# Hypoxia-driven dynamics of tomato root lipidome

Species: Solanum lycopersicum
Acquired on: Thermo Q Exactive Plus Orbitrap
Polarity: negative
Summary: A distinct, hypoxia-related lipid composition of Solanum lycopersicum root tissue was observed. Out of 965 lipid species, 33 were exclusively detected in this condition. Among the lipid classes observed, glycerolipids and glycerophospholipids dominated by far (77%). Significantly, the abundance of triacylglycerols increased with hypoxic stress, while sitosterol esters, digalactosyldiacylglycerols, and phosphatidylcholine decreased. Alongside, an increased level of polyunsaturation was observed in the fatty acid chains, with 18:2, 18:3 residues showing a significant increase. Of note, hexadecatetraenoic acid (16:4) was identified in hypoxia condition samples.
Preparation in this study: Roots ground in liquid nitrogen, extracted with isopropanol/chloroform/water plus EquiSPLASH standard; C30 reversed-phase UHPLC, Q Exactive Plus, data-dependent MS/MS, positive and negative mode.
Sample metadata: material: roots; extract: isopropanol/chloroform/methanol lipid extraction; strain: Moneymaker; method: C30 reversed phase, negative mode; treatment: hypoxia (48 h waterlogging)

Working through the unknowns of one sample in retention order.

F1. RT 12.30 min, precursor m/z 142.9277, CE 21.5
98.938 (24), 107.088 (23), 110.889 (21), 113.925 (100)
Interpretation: Reads as inorganic or metal-containing ion.

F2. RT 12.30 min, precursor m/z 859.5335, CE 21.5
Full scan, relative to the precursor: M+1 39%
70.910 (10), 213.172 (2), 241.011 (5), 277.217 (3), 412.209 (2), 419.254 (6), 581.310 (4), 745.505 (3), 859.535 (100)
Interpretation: Composition C45H80O13P-; not identified further. This scan alone may not settle the call.

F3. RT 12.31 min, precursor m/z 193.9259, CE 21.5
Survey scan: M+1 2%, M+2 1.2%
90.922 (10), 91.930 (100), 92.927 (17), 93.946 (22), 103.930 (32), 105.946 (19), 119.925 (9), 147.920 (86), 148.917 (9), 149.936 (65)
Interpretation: Reads as inorganic or metal-containing ion.

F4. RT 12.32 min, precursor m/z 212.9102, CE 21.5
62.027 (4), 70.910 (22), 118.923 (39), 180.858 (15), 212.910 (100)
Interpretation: Reads as inorganic or metal-containing ion. This scan alone may not settle the call.

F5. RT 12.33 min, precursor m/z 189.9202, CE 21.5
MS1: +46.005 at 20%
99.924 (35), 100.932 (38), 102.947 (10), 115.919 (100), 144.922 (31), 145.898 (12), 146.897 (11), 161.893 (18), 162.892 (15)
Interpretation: Reads as inorganic or metal-containing ion.

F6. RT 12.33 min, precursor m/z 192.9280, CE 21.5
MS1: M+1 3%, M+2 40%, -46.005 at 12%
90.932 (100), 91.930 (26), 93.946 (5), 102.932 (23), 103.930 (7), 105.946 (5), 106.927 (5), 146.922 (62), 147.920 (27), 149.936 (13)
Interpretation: Reads as inorganic or metal-containing ion.

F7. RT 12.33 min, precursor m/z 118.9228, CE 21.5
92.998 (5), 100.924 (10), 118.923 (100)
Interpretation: Reads as inorganic or metal-containing ion. This scan alone may not settle the call. The spectrum may be mixed.

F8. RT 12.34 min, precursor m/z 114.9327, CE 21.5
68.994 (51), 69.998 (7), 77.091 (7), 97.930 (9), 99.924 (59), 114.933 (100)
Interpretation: Reads as inorganic or metal-containing ion. This scan alone may not settle the call. The spectrum may be mixed.
